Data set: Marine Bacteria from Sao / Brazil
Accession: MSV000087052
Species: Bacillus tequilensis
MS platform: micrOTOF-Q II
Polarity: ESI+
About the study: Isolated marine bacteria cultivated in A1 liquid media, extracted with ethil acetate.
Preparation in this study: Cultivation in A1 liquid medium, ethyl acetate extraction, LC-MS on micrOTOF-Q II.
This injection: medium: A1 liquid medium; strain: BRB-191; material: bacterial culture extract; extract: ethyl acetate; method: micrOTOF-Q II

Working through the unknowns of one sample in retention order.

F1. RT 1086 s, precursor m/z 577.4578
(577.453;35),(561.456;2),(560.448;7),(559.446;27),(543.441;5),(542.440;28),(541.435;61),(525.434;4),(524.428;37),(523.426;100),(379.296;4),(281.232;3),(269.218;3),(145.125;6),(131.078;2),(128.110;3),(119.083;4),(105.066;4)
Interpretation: Likely formula C34H60N2O5 ([M+H]+, ion C34H61N2O5+).
Structure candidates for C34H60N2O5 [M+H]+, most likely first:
  0.21 CC(=O)NCCCCCNC(=O)C(C)CCCC(C)C1CCC2C3C(O)CC4CC(O)CCC4(C)C3CC(O)C12C (in silico)
  0.79 not listed

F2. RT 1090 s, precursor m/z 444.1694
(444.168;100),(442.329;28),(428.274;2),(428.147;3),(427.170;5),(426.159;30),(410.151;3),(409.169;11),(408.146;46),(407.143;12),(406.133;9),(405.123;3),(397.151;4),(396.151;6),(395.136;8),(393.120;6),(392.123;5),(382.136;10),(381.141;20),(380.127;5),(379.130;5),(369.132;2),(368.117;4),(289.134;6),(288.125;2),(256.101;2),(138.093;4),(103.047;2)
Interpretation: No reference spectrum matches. Formula: undetermined. Neutral losses: H2O to 426.159, 2 H2O to 408.146.

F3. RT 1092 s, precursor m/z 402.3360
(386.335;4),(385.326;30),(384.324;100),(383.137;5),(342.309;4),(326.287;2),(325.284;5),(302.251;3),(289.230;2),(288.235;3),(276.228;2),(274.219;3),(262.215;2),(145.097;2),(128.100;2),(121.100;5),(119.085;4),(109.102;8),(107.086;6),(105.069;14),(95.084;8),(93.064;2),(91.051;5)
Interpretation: Likely formula C26H43NO2 ([M+H]+, ion C26H44NO2+).

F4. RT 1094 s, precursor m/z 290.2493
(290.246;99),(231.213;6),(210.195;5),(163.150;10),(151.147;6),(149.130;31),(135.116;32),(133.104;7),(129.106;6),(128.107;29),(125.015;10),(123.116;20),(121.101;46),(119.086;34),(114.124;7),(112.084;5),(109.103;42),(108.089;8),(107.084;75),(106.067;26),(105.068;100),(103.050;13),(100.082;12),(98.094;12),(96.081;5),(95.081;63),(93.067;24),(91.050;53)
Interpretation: Tentative composition C19H32NO+.
Structure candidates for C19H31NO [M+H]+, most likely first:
  0.09 CC12CCC3C(CCC4CCCCC43C)C1CCC2=NO
  0.05 CC12CCC(O)CC1=CCC1C2CCC2(C)C(N)CCC12
  0.04 C=C1CC23CCC4C(C)(N)CCCC4(C)C2CCC1(O)C3
  0.82 not listed

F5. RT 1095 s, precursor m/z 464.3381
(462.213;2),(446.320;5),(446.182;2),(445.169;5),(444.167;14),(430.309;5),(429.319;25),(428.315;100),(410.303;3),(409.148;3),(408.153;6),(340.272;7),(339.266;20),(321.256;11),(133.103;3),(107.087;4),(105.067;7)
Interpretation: [M+H]+ of C27H45NO5; probably CC(CCC(=O)NCCC(=O)O)C1CCC2C3CCC4CC(O)CCC4(C)C3CC(O)C12C or a near isomer.

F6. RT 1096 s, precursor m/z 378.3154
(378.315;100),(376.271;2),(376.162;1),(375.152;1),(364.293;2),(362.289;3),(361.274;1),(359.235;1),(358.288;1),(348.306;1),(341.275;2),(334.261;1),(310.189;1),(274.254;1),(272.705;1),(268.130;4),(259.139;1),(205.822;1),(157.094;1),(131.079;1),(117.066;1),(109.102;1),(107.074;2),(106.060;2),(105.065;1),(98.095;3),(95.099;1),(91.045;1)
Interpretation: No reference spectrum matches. Formula: undetermined. Small ions: 109.102 C8H13+, 98.095 C6H12N+.

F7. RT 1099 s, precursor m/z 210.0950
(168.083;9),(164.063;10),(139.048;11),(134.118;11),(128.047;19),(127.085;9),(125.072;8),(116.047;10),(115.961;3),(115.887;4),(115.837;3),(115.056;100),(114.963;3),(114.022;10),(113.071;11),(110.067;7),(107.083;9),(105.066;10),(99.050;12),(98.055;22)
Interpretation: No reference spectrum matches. Formula: undetermined. Small ions: 113.071 C5H9N2O+.

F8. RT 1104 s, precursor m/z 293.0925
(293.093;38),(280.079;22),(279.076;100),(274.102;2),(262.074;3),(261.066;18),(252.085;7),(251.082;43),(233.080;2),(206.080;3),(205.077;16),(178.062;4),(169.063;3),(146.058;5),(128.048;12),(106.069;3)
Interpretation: Likely formula C17H12N2O3 ([M+H]+, ion C17H13N2O3+).
Structure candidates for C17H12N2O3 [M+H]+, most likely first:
  0.43 methyl 1-(furan-3-yl)-9H-pyrido[3,4-b]indole-3-carboxylate, COC(=O)c1cc2c([nH]c3ccccc32)c(-c2ccoc2)n1
  0.18 methyl 1-(furan-2-yl)-9H-pyrido[3,4-b]indole-3-carboxylate, COC(=O)c1cc2c([nH]c3ccccc32)c(-c2ccco2)n1
  0.07 COC(=O)c1ccnc2cc(-c3cc4ccccc4o3)[nH]c12
  0.32 not listed
